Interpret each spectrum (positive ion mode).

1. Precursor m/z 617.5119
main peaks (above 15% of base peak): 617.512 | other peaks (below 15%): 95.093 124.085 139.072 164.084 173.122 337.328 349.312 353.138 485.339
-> Ion formula probably C37H70NaO5+. Another ion of the same compound would help confirm this. RT 12.5 min.

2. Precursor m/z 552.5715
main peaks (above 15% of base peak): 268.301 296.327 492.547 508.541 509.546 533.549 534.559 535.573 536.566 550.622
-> Ion formula probably C36H74NO2+. RT 12.7 min.

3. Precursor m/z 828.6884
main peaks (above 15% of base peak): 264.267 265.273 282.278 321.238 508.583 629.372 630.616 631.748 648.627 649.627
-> Probably HexCer 42:1;O3, C48H93NO9, as [M+H]+. RT 12.7 min.

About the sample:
Study organism: Pseudomonas aeruginosa group
MS platform: maXis
Setting: pH 85
Material: sputum culture in artificial CF medium
Health: cystic fibrosis
Dataset: WinCF pH Experiments
Keywords: cystic fibrosis
